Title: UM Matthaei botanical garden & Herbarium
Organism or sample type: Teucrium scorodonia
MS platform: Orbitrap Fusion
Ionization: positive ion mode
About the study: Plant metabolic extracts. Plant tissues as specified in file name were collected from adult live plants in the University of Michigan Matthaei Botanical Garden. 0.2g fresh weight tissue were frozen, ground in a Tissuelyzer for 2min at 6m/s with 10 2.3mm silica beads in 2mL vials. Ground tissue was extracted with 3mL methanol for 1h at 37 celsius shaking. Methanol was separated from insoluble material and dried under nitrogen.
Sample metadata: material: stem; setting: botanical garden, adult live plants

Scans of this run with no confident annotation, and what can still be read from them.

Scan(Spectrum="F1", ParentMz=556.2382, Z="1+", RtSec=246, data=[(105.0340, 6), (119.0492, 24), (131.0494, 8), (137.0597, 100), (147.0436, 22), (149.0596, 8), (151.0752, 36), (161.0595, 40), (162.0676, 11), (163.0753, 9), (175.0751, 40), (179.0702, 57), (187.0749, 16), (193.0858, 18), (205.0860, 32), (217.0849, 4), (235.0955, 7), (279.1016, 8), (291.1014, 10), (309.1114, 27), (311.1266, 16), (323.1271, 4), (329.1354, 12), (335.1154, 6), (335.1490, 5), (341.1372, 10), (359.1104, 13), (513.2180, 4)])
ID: [M+NH4]+ of C26H34O12; a weak lead is COc1cc(C(OC2OC(CO)C(O)C(O)C2O)C(CO)Oc2ccc(C=CCO)cc2OC)ccc1O or something close to it. (p = 0.53).
Chance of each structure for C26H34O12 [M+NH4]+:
  Citrusin A, COc1cc(C=CCO)ccc1OC(CO)C(O)c1ccc(OC2OC(CO)C(O)C(O)C2O)c(OC)c1: 0.30
  COc1ccc(C(OC2OC(CO)C(O)C(O)C2O)C(CO)Oc2ccc(C=CCO)cc2OC)cc1O: 0.13
  COc1cc(C(OC2OC(CO)C(O)C(O)C2O)C(CO)Oc2ccc(C=CCO)cc2OC)ccc1O: 0.11
  COc1cc(C(O)C(CO)Oc2ccc(C=CCOC3OC(CO)C(O)C(O)C3O)cc2OC)ccc1O: 0.07
  COc1cc(C(O)C(COC2OC(CO)C(O)C(O)C2O)Oc2ccc(C=CCO)cc2OC)ccc1O: 0.07
  not listed: 0.32
Annotated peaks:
  m/z 105.0340 C7H5O+
  m/z 119.0492 C8H7O+
  m/z 131.0494 C9H7O+
  m/z 137.0597 C8H9O2+
  m/z 147.0436 C9H7O2+
  m/z 149.0596 C9H9O2+
  m/z 151.0752 C9H11O2+
  m/z 161.0595 C10H9O2+
  m/z 162.0676 C10H10O2+•
  m/z 163.0753 C10H11O2+
  m/z 175.0751 C11H11O2+
  m/z 179.0702 C10H11O3+
  m/z 187.0749 C12H11O2+
  m/z 193.0858 C11H13O3+
  m/z 205.0860 C12H13O3+
  m/z 235.0955 C13H15O4+
  m/z 279.1016 C18H15O3+
  m/z 291.1014 C19H15O3+
  m/z 335.1490 C18H23O6+

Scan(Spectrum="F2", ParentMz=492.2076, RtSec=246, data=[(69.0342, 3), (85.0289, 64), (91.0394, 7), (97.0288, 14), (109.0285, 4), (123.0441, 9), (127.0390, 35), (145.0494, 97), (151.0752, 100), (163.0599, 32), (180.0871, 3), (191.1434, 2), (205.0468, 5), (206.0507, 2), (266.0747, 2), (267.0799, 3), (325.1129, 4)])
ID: [M+NH4]+ of C21H30O12; probably C=CCc1ccc(OC2OC(COC3OC(CO)C(O)C(O)C3O)C(O)C(O)C2O)c(O)c1 or a near isomer. Likely class: Organooxygen compounds. (p = 0.82).
Annotated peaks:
  m/z 85.0289 C4H5O2+
  m/z 91.0394 C3H7O3+
  m/z 97.0288 C5H5O2+
  m/z 109.0285 C6H5O2+
  m/z 123.0441 C7H7O2+
  m/z 127.0390 C6H7O3+
  m/z 145.0494 C6H9O4+
  m/z 151.0752 C9H11O2+
  m/z 163.0599 C6H11O5+
  m/z 325.1129 C12H21O10+

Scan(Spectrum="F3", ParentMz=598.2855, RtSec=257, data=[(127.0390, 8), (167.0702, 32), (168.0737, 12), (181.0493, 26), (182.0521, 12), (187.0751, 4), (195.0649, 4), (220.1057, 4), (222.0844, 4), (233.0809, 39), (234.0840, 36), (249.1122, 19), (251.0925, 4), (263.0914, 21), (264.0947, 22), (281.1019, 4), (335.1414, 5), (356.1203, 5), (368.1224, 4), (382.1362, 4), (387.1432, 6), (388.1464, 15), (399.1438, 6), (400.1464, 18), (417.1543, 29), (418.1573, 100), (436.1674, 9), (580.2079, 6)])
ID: C29H44NO12+; most likely C29H40O12 as [M+NH4]+. No structure assigned. Likely class: Lignan glycosides. This scan alone may not settle the call. (p = 0.85).
Annotated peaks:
  m/z 127.0390 C6H7O3+
  m/z 167.0702 C9H11O3+
  m/z 181.0493 C9H9O4+
  m/z 187.0751 C12H11O2+
  m/z 195.0649 C10H11O4+
  m/z 233.0809 C13H13O4+
  m/z 249.1122 C14H17O4+
  m/z 251.0925 C13H15O5+
  m/z 263.0914 C14H15O5+
  m/z 264.0947 C21H12+•
  m/z 281.1019 C14H17O6+
  m/z 356.1203 C12H22NO11+
  m/z 388.1464 C13H26NO12+
  m/z 400.1464 C14H26NO12+

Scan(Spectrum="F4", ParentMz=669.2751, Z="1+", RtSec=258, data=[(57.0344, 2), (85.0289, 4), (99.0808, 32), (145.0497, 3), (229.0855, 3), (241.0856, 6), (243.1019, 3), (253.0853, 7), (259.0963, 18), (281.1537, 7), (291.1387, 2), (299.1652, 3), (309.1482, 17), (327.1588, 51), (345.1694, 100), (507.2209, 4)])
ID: C32H45O15+; most likely C32H44O15 as [M+H]+. No structure assigned. (p = 0.81).
Annotated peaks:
  m/z 85.0289 C4H5O2+
  m/z 99.0808 C6H11O+
  m/z 241.0856 C15H13O3+
  m/z 253.0853 C16H13O3+
  m/z 259.0963 C15H15O4+
  m/z 281.1537 C19H21O2+
  m/z 309.1482 C20H21O3+
  m/z 327.1588 C20H23O4+
  m/z 345.1694 C20H25O5+
  m/z 507.2209 C26H35O10+

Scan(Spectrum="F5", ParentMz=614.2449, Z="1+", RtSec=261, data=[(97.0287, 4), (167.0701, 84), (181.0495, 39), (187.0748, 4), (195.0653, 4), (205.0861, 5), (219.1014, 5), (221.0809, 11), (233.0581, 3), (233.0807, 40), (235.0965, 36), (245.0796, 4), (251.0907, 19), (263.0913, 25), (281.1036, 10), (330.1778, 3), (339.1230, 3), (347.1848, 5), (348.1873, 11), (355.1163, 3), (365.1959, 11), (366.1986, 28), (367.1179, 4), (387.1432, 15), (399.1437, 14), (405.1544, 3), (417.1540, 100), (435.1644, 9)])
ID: [M+NH4]+ of C28H36O14; a weak lead is COc1cc(C(=O)C2COC(c3cc(OC)c(OC4OC(CO)C(O)C(O)C4O)c(OC)c3)C2CO)cc(OC)c1O or something close to it. Likely class: Lignan glycosides. (p = 0.51).
Annotated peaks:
  m/z 97.0287 C5H5O2+
  m/z 167.0701 C9H11O3+
  m/z 181.0495 C9H9O4+
  m/z 187.0748 C12H11O2+
  m/z 195.0653 C10H11O4+
  m/z 205.0861 C12H13O3+
  m/z 219.1014 C13H15O3+
  m/z 221.0809 C12H13O4+
  m/z 233.0807 C13H13O4+
  m/z 235.0965 C13H15O4+
  m/z 251.0907 C13H15O5+
  m/z 263.0913 C14H15O5+
  m/z 281.1036 C14H17O6+
  m/z 347.1848 C20H27O5+
  m/z 365.1959 C20H29O6+
  m/z 366.1986 C27H26O+•
  m/z 387.1432 C21H23O7+
  m/z 417.1540 C22H25O8+
  m/z 435.1644 C22H27O9+

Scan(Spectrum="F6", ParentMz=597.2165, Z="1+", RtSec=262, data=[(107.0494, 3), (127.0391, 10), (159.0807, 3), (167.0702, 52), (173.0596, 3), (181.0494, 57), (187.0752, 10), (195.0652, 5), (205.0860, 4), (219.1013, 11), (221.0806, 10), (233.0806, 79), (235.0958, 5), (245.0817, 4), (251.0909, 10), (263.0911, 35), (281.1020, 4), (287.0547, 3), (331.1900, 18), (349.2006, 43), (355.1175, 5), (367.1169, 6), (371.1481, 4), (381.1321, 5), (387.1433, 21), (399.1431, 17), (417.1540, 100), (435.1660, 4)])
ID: [M+H]+ of C28H36O14; a weak lead is COc1cc(C(=O)C2COC(c3cc(OC)c(OC4OC(CO)C(O)C(O)C4O)c(OC)c3)C2CO)cc(OC)c1O or something close to it. Likely class: Lignan glycosides. (p = 0.51).
Annotated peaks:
  m/z 127.0391 C6H7O3+
  m/z 167.0702 C9H11O3+
  m/z 181.0494 C9H9O4+
  m/z 187.0752 C12H11O2+
  m/z 195.0652 C10H11O4+
  m/z 219.1013 C13H15O3+
  m/z 221.0806 C12H13O4+
  m/z 233.0806 C13H13O4+
  m/z 235.0958 C13H15O4+
  m/z 245.0817 C14H13O4+
  m/z 251.0909 C13H15O5+
  m/z 263.0911 C14H15O5+
  m/z 281.1020 C14H17O6+
  m/z 331.1900 C20H27O4+
  m/z 349.2006 C20H29O5+
  m/z 355.1175 C20H19O6+
  m/z 387.1433 C21H23O7+
  m/z 399.1431 C22H23O7+
  m/z 417.1540 C22H25O8+

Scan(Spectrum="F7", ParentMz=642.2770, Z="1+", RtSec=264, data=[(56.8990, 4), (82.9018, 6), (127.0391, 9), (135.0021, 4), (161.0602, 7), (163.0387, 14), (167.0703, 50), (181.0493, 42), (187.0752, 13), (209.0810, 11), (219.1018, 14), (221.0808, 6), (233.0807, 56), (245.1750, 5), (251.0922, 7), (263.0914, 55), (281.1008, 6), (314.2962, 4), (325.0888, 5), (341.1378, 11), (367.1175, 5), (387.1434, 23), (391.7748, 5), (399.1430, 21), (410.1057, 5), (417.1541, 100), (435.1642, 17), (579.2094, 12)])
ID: Tentative composition C30H44NO14+. This scan alone may not settle the call. (p = 0.59).
Annotated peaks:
  m/z 127.0391 C6H7O3+
  m/z 161.0602 C10H9O2+
  m/z 163.0387 C9H7O3+
  m/z 167.0703 C9H11O3+
  m/z 181.0493 C9H9O4+
  m/z 187.0752 C12H11O2+
  m/z 209.0810 C11H13O4+
  m/z 219.1018 C13H15O3+
  m/z 221.0808 C12H13O4+
  m/z 233.0807 C13H13O4+
  m/z 245.1750 C13H25O4+
  m/z 251.0922 C13H15O5+
  m/z 263.0914 C14H15O5+
  m/z 281.1008 C14H17O6+
  m/z 341.1378 C20H21O5+
  m/z 387.1434 C21H23O7+
  m/z 417.1541 C22H25O8+
  m/z 435.1642 C22H27O9+
  m/z 579.2094 C28H35O13+

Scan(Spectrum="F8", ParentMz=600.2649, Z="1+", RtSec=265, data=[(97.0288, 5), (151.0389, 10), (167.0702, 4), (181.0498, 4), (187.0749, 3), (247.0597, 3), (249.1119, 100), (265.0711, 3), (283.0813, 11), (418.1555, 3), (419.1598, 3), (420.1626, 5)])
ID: [M+NH4]+ of C28H38O13; a weak lead is Lyoniresinol 9'-glucoside, COc1cc(C2c3c(cc(OC)c(O)c3OC)CC(CO)C2COC2OC(CO)C(O)C(O)C2O)cc(OC)c1O or something close to it. (p = 0.52).
Chance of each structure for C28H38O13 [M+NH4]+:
  Lyoniresinol 9'-glucoside, COc1cc(C2c3c(cc(OC)c(O)c3OC)CC(CO)C2COC2OC(CO)C(O)C(O)C2O)cc(OC)c1O: 0.19
  not listed: 0.81
Annotated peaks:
  m/z 97.0288 C5H5O2+
  m/z 151.0389 C8H7O3+
  m/z 167.0702 C9H11O3+
  m/z 249.1119 C14H17O4+
  m/z 283.0813 C13H15O7+

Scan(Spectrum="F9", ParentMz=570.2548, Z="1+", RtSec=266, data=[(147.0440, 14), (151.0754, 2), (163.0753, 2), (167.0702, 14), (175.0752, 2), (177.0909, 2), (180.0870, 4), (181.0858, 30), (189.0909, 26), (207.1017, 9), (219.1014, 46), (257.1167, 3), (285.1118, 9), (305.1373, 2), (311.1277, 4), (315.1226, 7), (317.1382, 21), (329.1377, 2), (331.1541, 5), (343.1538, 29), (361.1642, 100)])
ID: [M+NH4]+ of C27H36O12; a weak lead is COc1cc(C2Oc3c(OC)cc(CCCO)cc3C2COC2OC(CO)C(O)C(O)C2O)cc(OC)c1O or something close to it. Likely class: 2-arylbenzofuran flavonoids. (p = 0.52).
Annotated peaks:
  m/z 147.0440 C9H7O2+
  m/z 167.0702 C9H11O3+
  m/z 181.0858 C10H13O3+
  m/z 189.0909 C12H13O2+
  m/z 207.1017 C12H15O3+
  m/z 219.1014 C13H15O3+
  m/z 285.1118 C17H17O4+
  m/z 315.1226 C18H19O5+
  m/z 317.1382 C18H21O5+
  m/z 331.1541 C19H23O5+
  m/z 343.1538 C20H23O5+
  m/z 361.1642 C20H25O6+

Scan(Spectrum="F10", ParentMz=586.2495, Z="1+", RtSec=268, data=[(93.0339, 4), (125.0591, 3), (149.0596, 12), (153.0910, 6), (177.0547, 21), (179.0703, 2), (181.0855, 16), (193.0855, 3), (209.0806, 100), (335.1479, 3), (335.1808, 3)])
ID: [M+NH4]+ of C27H36O13; a weak lead is Citrusin B, COc1cc(C(O)C(CO)Oc2c(OC)cc(C=CCO)cc2OC)ccc1OC1OC(CO)C(O)C(O)C1O or something close to it. (p = 0.52).
Chance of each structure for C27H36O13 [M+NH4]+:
  Citrusin B, COc1cc(C(O)C(CO)Oc2c(OC)cc(C=CCO)cc2OC)ccc1OC1OC(CO)C(O)C(O)C1O: 0.30
  Guaiacylglycerol beta-sinapyl ether 7-O-glucoside, COc1cc(C(OC2OC(CO)C(O)C(O)C2O)C(CO)Oc2c(OC)cc(C=CCO)cc2OC)ccc1O: 0.11
  COc1cc(C(O)C(CO)Oc2c(OC)cc(C=CCOC3OC(CO)C(O)C(O)C3O)cc2OC)ccc1O: 0.03
  not listed: 0.56
Annotated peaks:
  m/z 93.0339 C6H5O+
  m/z 149.0596 C9H9O2+
  m/z 153.0910 C9H13O2+
  m/z 177.0547 C10H9O3+
  m/z 181.0855 C10H13O3+
  m/z 209.0806 C11H13O4+

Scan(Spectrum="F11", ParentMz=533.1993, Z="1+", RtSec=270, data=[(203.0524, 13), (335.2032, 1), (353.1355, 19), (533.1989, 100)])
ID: C25H34NaO11+; most likely C25H34O11 as [M+Na]+. No structure assigned. (p = 0.72).
Chance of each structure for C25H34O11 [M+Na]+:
  C=C1CC23CC1(O)CCC2C12CC(OC4OC(CO)C(O)C(O)C4O)CC(C)(C(=O)O1)C2C3C(=O)O: 0.15
  C=C1CC23CC1(O)CCC2C12CCC(OC4OC(CO)C(O)C(O)C4O)C(C)(C(=O)O1)C2C3C(=O)O: 0.05
  C=C1CC23CC1CCC2C12CC(OC4OC(CO)C(O)C(O)C4O)C(O)C(C)(C(=O)O1)C2C3C(=O)O: 0.03
  not listed: 0.77
Annotated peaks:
  m/z 203.0524 C6H12NaO6+
  m/z 353.1355 C19H22NaO5+
  m/z 533.1989 C25H34NaO11+ precursor

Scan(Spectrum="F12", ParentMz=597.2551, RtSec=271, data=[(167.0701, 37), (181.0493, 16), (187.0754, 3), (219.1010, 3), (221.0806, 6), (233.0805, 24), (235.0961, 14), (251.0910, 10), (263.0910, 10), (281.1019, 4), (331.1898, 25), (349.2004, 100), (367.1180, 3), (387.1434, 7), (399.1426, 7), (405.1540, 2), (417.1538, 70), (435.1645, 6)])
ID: Tentative composition C29H41O13+. (p = 0.63).
Annotated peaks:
  m/z 167.0701 C9H11O3+
  m/z 181.0493 C9H9O4+
  m/z 221.0806 C12H13O4+
  m/z 233.0805 C13H13O4+
  m/z 235.0961 C13H15O4+
  m/z 251.0910 C13H15O5+
  m/z 263.0910 C14H15O5+
  m/z 281.1019 C14H17O6+
  m/z 331.1898 C20H27O4+
  m/z 349.2004 C20H29O5+
  m/z 387.1434 C21H23O7+
  m/z 417.1538 C22H25O8+
  m/z 435.1645 C22H27O9+

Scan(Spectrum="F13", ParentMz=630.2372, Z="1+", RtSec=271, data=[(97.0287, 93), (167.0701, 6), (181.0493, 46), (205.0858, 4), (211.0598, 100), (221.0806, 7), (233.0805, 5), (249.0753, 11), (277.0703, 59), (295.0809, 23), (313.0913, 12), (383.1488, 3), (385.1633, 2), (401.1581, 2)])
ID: [M+NH4]+ of C28H36O15; a weak lead is Eryciboside h, COc1cc(C(=O)OCC2(O)COC(OCC3OC(OCCc4ccc(O)cc4)C(O)C(O)C3O)C2O)cc(OC)c1O or something close to it. Likely class: Tannins. (p = 0.53).
Chance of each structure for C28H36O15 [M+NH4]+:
  COc1cc(C(=O)OCC2(O)COC(OC3C(OCCc4ccc(O)cc4)OC(CO)C(O)C3O)C2O)cc(OC)c1O: 0.24
  Eryciboside h, COc1cc(C(=O)OCC2(O)COC(OCC3OC(OCCc4ccc(O)cc4)C(O)C(O)C3O)C2O)cc(OC)c1O: 0.19
  not listed: 0.57
Annotated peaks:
  m/z 97.0287 C5H5O2+
  m/z 167.0701 C9H11O3+
  m/z 181.0493 C9H9O4+
  m/z 211.0598 C10H11O5+
  m/z 221.0806 C12H13O4+
  m/z 233.0805 C13H13O4+
  m/z 249.0753 C13H13O5+
  m/z 277.0703 C14H13O6+
  m/z 295.0809 C14H15O7+
  m/z 313.0913 C14H17O8+

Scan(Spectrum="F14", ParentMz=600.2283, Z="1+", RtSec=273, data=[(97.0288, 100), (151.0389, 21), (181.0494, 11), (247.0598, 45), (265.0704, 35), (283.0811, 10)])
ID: [M+NH4]+ of C27H34O14; a weak lead is COc1cc(C(=O)OCC2(O)COC(OC3C(OCCc4ccc(O)cc4)OC(CO)C(O)C3O)C2O)ccc1O or something close to it. Likely class: Tannins. (p = 0.52).
Chance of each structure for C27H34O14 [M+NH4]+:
  COc1cc(C(=O)OCC2(O)COC(OC3C(OCCc4ccc(O)cc4)OC(CO)C(O)C3O)C2O)ccc1O: 0.34
  COc1cc(C(=O)OCC2(O)COC(OCC3OC(OCCc4ccc(O)cc4)C(O)C(O)C3O)C2O)ccc1O (in silico): 0.06
  not listed: 0.60
Annotated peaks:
  m/z 97.0288 C5H5O2+
  m/z 151.0389 C8H7O3+
  m/z 181.0494 C9H9O4+
  m/z 247.0598 C13H11O5+
  m/z 265.0704 C13H13O6+
  m/z 283.0811 C13H15O7+

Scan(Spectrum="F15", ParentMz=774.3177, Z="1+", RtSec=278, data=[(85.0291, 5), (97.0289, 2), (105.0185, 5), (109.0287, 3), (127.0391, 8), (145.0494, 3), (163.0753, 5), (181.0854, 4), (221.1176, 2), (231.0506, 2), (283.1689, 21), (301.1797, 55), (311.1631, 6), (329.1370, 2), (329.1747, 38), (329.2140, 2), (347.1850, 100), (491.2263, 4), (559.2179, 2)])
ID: C35H52NO18+; most likely C35H48O18 as [M+NH4]+. No structure assigned. Likely class: Prenol lipids. (p = 0.84).
Annotated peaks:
  m/z 85.0291 C4H5O2+
  m/z 105.0185 C3H5O4+
  m/z 127.0391 C6H7O3+
  m/z 163.0753 C10H11O2+
  m/z 181.0854 C10H13O3+
  m/z 283.1689 C19H23O2+
  m/z 301.1797 C19H25O3+
  m/z 311.1631 C20H23O3+
  m/z 329.1747 C20H25O4+
  m/z 347.1850 C20H27O5+
  m/z 491.2263 C26H35O9+

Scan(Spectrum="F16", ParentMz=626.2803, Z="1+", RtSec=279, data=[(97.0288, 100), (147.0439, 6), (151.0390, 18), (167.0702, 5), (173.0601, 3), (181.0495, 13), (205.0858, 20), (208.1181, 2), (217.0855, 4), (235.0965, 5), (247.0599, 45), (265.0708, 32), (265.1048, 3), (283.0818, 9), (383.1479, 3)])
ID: Tentative composition C30H44NO13+. (p = 0.63).
Annotated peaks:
  m/z 97.0288 C5H5O2+
  m/z 147.0439 C9H7O2+
  m/z 151.0390 C8H7O3+
  m/z 167.0702 C9H11O3+
  m/z 181.0495 C9H9O4+
  m/z 205.0858 C12H13O3+
  m/z 217.0855 C13H13O3+
  m/z 235.0965 C13H15O4+
  m/z 247.0599 C13H11O5+
  m/z 265.0708 C13H13O6+
  m/z 283.0818 C13H15O7+

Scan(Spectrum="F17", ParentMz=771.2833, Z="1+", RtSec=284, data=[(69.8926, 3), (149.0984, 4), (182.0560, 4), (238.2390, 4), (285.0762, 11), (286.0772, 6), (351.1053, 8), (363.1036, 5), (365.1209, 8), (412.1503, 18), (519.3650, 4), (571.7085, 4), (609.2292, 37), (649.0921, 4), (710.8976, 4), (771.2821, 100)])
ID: C37H48NaO16+; most likely C37H48O16 as [M+Na]+. No structure assigned. This scan alone may not settle the call. (p = 0.86).
Annotated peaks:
  m/z 285.0762 C16H13O5+
  m/z 351.1053 C15H20NaO8+
  m/z 365.1209 C16H22NaO8+
  m/z 609.2292 C31H38NaO11+
  m/z 771.2821 C37H48NaO16+ precursor

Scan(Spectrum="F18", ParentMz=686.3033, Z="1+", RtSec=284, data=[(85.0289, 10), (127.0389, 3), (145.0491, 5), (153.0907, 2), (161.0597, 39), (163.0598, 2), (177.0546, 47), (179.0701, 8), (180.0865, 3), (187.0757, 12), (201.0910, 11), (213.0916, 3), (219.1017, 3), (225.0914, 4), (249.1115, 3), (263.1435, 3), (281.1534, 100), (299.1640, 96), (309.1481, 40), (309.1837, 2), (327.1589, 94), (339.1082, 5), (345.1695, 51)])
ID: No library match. Candidate ion formulas, none certain: C32H48NO15+ (score 0.56, explains 100%). The first would be C32H44O15 as [M+NH4]+. Assuming C32H48NO15+: peaks explained: 345.1695 C20H25O5+, 339.1082 C16H19O8+, 327.1589 C20H23O4+, 309.1481 C20H21O3+, 299.1640 C19H23O3+, 281.1534 C19H21O2+, 201.0910 C13H13O2+, 187.0757 C12H11O2+, 179.0701 C10H11O3+, 177.0546 C10H9O3+, 161.0597 C10H9O2+, 145.0491 C6H9O4+, 85.0289 C4H5O2+.

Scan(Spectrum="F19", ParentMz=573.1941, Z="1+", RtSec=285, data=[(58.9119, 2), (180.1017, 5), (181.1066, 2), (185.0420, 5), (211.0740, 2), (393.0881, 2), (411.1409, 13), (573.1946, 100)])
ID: Tentative composition C27H34NaO12+. (p = 0.59).
Chance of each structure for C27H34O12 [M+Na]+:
  Tracheloside, COc1ccc(CC2COC(=O)C2(O)Cc2ccc(OC3OC(CO)C(O)C(O)C3O)c(OC)c2)cc1OC: 0.20
  not listed: 0.80
Annotated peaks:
  m/z 181.1066 C7H17O5+
  m/z 185.0420 C6H10NaO5+
  m/z 211.0740 C12H12NaO2+
  m/z 411.1409 C21H24NaO7+
  m/z 573.1946 C27H34NaO12+ precursor
